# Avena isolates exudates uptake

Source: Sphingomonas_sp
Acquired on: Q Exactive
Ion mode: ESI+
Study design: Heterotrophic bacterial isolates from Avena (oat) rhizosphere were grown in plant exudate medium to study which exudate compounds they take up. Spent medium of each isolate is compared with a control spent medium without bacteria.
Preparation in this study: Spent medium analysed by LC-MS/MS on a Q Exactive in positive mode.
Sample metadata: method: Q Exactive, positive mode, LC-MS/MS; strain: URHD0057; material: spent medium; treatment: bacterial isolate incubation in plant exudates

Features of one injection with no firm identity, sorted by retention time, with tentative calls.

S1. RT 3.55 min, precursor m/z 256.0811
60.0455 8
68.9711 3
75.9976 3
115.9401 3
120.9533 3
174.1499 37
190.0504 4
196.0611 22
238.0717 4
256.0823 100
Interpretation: No annotation.

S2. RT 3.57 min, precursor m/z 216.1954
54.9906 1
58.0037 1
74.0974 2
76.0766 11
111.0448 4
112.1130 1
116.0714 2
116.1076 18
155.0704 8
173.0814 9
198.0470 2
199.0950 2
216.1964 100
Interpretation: Small ions: 116.1076 C6H14NO+, 116.0714 C5H10NO2+, 112.1130 C7H14N+, 76.0766 C3H10NO+, 74.0974 C4H12N+.

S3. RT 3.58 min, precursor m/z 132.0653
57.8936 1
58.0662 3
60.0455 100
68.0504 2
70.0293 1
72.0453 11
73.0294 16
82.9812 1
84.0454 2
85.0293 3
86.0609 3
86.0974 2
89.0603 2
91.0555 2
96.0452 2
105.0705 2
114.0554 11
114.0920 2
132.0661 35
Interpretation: Small ions: 114.0554 C5H8NO2+, 73.0294 C3H5O2+, 72.0453 C3H6NO+.

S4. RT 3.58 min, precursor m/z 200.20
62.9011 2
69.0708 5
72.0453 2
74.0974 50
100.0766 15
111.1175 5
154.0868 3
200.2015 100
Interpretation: Small ions: 111.1175 C8H15+, 100.0766 C5H10NO+, 74.0974 C4H12N+, 69.0708 C5H9+.

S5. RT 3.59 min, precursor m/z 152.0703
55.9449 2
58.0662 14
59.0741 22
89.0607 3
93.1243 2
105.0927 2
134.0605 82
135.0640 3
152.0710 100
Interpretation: Unknown.

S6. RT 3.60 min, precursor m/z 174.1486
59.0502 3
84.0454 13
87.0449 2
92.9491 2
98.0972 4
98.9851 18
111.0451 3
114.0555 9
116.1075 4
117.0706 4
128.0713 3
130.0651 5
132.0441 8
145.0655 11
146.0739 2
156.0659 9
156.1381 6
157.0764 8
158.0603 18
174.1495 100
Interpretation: Small ions: 116.1075 C6H14NO+, 98.0972 C6H12N+, 87.0449 C4H7O2+.

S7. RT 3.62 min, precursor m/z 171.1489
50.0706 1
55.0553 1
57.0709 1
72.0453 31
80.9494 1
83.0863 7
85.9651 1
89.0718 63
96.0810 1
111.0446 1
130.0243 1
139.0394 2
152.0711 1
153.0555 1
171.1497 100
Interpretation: Small ions: 89.0718 C3H9N2O+, 83.0863 C6H11+, 72.0453 C3H6NO+.

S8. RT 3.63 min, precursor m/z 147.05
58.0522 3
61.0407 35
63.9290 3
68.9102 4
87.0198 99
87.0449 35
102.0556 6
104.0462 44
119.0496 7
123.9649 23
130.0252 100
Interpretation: Small ions: 87.0449 C4H7O2+.

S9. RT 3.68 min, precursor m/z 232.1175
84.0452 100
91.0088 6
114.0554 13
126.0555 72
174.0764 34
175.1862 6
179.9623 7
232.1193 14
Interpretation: Small ions: 126.0555 C6H8NO2+, 114.0554 C5H8NO2+, 84.0452 C4H6NO+.

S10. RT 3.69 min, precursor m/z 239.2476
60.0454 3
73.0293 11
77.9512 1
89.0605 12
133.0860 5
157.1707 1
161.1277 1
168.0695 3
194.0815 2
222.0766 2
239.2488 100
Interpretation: Small ions: 157.1707 C9H21N2+.

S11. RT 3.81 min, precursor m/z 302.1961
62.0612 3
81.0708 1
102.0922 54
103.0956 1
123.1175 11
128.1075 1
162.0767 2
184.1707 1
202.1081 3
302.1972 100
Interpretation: Small ions: 123.1175 C9H15+, 102.0922 C5H12NO+.

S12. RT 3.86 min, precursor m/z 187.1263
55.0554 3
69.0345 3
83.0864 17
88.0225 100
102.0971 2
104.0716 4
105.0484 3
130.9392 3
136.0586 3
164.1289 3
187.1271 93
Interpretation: Small ions: 83.0864 C6H11+.

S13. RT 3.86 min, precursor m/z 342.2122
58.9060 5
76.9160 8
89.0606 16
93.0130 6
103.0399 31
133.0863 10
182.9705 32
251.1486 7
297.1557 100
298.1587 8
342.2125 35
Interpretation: Small ions: 103.0399 C4H7O3+, 89.0606 C4H9O2+.

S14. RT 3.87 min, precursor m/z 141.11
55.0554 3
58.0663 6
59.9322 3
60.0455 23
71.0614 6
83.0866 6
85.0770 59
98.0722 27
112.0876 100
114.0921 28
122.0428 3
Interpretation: Unknown.

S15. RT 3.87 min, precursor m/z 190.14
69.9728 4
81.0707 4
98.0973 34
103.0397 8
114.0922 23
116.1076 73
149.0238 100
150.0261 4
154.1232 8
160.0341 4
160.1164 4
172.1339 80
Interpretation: Small ions: 98.0973 C6H12N+.

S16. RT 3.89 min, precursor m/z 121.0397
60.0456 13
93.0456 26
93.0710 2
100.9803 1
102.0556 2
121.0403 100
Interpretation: Small ions: 93.0456 C5H5N2+.

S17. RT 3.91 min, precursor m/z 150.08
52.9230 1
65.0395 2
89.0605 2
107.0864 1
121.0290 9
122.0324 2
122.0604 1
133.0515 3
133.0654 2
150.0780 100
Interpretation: Small ions: 122.0604 C7H8NO+.

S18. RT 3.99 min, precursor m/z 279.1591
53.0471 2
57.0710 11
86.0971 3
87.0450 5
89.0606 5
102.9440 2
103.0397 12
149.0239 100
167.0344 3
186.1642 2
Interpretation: Small ions: 103.0397 C4H7O3+.

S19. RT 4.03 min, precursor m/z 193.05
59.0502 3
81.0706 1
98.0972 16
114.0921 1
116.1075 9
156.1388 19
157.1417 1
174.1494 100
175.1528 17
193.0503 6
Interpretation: Unassigned.
